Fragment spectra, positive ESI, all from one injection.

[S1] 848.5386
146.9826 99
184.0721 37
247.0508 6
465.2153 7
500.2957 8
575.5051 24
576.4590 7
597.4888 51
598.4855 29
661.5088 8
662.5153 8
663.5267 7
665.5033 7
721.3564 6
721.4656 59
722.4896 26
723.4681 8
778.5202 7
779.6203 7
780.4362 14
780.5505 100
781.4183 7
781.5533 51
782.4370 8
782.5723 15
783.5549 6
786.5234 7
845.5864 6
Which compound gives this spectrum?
Ion formula probably C45H80NNaO10P+. Another ion of the same compound would help confirm this. tR 8.6 min.
Peak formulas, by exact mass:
  783.5549 C44H80O9P+

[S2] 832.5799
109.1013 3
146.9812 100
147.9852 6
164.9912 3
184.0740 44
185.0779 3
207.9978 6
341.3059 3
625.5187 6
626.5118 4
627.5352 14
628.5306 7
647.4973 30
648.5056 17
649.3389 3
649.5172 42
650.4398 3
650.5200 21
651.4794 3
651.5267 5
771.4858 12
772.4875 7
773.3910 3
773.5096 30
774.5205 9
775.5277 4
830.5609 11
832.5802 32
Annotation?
Ion formula probably C48H83NO8P+. This scan alone may not settle the call. tR 8.6 min.
Peak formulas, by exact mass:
  832.5802 C48H83NO8P+ (precursor)
  773.5096 C45H74O8P+
  628.5306 C40H70NO4+
  627.5352 C41H71O4+
  207.9978 C5H7NO6P+

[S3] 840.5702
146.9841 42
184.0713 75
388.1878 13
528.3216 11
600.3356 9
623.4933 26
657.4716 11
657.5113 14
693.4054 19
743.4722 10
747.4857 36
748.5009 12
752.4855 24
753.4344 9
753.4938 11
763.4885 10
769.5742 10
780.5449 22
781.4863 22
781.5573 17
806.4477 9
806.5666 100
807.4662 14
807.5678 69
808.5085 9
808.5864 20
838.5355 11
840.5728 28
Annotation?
Ion formula probably C46H83NO10P+. tR 8.7 min.

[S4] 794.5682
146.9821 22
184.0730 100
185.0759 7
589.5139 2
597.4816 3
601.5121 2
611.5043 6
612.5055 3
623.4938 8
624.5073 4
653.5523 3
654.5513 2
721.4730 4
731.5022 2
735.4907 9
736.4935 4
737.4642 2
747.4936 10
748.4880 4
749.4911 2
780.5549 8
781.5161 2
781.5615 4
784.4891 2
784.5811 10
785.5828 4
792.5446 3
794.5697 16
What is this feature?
C45H81NO8P+; most likely C45H80NO8P as [M+H]+. No structure assigned. tR 8.8 min.
Peak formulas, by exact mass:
  794.5697 C45H81NO8P+ (precursor)
  780.5549 C44H79NO8P+
  735.4907 C42H72O8P+
  623.4938 C34H72O7P+
  184.0730 C5H15NO4P+
  146.9821 C4H4O4P+

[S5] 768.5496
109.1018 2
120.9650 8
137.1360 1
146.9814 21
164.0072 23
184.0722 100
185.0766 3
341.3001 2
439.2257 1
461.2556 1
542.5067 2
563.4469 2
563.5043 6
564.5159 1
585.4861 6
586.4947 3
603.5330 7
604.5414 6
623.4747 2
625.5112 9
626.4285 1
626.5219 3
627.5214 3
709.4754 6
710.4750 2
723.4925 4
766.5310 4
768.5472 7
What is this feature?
Ion formula probably C43H79NO8P+. tR 8.8 min.
Peak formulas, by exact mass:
  768.5472 C43H79NO8P+ (precursor)
  723.4925 C41H72O8P+
  709.4754 C40H70O8P+
  603.5330 C39H71O4+
  585.4861 C38H65O4+
  563.5043 C36H67O4+
  184.0722 C5H15NO4P+

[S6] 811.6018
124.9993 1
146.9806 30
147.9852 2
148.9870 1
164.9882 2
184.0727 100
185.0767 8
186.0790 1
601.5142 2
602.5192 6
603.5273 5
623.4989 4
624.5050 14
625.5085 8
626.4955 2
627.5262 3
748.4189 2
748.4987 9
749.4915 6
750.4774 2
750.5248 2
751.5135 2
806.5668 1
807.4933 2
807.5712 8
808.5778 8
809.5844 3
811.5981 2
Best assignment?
Tentatively the lipid PC 38:4 (C46H84NO8P, [M+H]+). The selected precursor is its M+1 isotope peak. tR 9.0 min.

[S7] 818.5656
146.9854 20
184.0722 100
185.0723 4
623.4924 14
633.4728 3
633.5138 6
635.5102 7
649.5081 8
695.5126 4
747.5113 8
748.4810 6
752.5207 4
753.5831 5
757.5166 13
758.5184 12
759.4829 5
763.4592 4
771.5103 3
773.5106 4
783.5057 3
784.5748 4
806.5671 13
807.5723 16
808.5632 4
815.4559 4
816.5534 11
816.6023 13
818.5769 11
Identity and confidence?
C47H81NO8P+; most likely C47H82NO9P as [M+H-H2O]+. No structure assigned. tR 9.0 min.
Peak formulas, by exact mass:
  773.5106 C45H74O8P+
  757.5166 C45H74O7P+
  752.5207 C42H75NO8P+
  748.4810 C42H71NO8P+
  747.5113 C47H72O5P+
  184.0722 C5H15NO4P+

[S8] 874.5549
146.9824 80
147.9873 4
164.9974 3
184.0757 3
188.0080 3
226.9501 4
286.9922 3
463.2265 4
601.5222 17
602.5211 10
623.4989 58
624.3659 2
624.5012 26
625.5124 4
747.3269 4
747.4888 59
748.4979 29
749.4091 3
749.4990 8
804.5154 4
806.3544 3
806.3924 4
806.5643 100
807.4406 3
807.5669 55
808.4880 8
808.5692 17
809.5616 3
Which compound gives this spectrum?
Ion formula probably C47H82NNaO10P+. Another ion of the same compound would help confirm this. tR 9.1 min.
Peak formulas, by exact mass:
  601.5222 C39H69O4+

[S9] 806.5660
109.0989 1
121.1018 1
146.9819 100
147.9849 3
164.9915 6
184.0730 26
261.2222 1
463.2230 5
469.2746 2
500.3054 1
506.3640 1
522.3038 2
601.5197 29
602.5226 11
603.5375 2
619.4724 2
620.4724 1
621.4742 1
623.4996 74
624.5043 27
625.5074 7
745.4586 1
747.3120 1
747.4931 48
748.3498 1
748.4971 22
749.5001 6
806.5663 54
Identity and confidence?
Ion formula probably C44H82NNaO8P+. Class: Glycerophospholipids. tR 9.1 min.
Peak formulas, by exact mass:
  806.5663 C44H82NNaO8P+ (precursor)
  747.4931 C41H73NaO8P+
  463.2230 C23H37NaO6P+
  164.9915 C2H7NaO5P+

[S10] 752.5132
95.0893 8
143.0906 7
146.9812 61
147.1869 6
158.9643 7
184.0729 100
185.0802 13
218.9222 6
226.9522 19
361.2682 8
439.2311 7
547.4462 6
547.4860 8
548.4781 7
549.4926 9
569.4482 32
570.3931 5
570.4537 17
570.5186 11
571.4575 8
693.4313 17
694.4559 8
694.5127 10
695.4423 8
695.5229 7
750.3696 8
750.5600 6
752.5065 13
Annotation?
Tentatively the lipid PC 34:5 (C42H74NO8P, [M+H]+). This scan alone may not settle the call. tR 9.1 min.
Peak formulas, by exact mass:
  694.5127 C40H73NO6P+
  547.4462 C31H64O5P+
  185.0802 C9H13O4+
  184.0729 C5H15NO4P+

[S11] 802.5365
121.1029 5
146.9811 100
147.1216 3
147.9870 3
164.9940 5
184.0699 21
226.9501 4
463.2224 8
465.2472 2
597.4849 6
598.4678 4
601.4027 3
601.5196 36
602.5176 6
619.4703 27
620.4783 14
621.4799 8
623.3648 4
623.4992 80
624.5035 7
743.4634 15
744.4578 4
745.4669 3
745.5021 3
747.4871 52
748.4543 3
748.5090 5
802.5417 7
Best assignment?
C44H78NNaO8P+; most likely C44H78NO8P as [M+Na]+. No structure assigned. This scan alone may not settle the call. tR 9.3 min.
Peak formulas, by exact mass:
  802.5417 C44H78NNaO8P+ (precursor)
  743.4634 C41H69NaO8P+
  146.9811 C2H5NaO4P+

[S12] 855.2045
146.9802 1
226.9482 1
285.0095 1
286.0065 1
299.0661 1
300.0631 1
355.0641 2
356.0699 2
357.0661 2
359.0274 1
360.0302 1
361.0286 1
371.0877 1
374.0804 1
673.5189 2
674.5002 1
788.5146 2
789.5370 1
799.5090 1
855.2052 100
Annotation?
Ion formula probably C42H40NaO18+. This scan alone may not settle the call. tR 9.3 min.
Peak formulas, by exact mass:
  855.2052 C42H40NaO18+ (precursor)
  285.0095 C7H9O12+

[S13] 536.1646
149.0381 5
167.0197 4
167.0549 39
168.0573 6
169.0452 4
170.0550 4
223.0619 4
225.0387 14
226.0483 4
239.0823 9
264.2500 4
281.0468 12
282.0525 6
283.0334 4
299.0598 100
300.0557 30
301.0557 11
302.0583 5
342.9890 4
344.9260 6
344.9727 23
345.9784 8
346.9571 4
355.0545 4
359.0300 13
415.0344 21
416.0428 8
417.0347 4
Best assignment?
Likely siloxane background ion. tR 9.3 min.

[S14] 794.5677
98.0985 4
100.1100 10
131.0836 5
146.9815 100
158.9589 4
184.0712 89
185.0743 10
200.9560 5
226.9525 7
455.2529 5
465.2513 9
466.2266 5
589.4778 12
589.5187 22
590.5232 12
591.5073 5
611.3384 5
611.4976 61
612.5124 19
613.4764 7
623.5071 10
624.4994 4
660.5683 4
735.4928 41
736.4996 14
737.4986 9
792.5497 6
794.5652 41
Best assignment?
Ion formula probably C45H81NO8P+. Class: Glycerophospholipids. This scan alone may not settle the call. tR 9.3 min.
Peak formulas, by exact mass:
  794.5652 C45H81NO8P+ (precursor)
  735.4928 C42H72O8P+
  623.5071 C41H67O4+
  589.5187 C38H69O4+
  455.2529 C24H40O6P+
  184.0712 C5H15NO4P+
  131.0836 C10H11+

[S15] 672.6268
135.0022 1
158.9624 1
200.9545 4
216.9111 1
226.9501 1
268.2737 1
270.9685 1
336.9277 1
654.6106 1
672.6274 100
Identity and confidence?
Ion formula probably C42H83NNaO3+. Another ion of the same compound would help confirm this. tR 9.5 min.

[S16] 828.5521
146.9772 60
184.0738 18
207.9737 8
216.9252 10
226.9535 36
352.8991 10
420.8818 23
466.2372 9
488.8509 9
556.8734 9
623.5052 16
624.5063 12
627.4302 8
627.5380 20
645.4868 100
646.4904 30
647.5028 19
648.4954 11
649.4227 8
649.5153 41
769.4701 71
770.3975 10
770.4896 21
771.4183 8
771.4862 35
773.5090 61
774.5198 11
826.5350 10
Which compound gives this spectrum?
Tentatively the lipid PC O-38:7;O (C46H80NO8P, [M+Na]+). tR 9.5 min.
Peak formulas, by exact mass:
  771.4862 C43H73NaO8P+
  769.4701 C43H71NaO8P+

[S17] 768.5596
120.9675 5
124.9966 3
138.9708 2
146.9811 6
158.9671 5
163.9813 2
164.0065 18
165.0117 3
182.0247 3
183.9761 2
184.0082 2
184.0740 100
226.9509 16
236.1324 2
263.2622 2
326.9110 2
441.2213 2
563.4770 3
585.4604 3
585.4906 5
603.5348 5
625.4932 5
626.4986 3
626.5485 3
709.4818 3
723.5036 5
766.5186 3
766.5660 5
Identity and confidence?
Ion formula probably C43H79NO8P+. tR 9.5 min.
Peak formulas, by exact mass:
  625.4932 C37H70O5P+
  603.5348 C39H71O4+
  585.4906 C38H65O4+
  158.9671 CH4O7P+
  120.9675 C2H2O4P+

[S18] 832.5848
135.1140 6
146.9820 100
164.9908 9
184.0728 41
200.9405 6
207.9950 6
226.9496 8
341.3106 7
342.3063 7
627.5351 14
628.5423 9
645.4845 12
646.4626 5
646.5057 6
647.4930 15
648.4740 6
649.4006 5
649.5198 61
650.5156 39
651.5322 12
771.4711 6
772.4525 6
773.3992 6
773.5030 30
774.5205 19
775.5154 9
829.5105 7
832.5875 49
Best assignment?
Ion formula probably C46H84NNaO8P+. tR 9.5 min.
Peak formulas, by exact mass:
  832.5875 C46H84NNaO8P+ (precursor)
  775.5154 C43H77NaO8P+
  773.5030 C43H75NaO8P+
  164.9908 C2H7NaO5P+

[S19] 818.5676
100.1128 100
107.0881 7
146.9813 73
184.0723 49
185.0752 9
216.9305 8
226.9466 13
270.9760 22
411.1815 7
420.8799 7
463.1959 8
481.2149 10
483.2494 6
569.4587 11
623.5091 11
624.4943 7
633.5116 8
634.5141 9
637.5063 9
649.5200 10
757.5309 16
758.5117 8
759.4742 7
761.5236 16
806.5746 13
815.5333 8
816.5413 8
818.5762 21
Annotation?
Ion formula probably C45H82NNaO8P+. Another ion of the same compound would help confirm this. tR 9.5 min.
Peak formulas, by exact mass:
  758.5117 C42H74NNaO7P+
  569.4587 C37H61O4+
  146.9813 C2H5NaO4P+
  100.1128 C6H14N+

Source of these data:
Source given for the study: animalia
Instrument: maXis
Preparation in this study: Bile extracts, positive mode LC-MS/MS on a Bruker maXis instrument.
Material: bile
Method: positive mode LC-MS/MS, maXis
Title: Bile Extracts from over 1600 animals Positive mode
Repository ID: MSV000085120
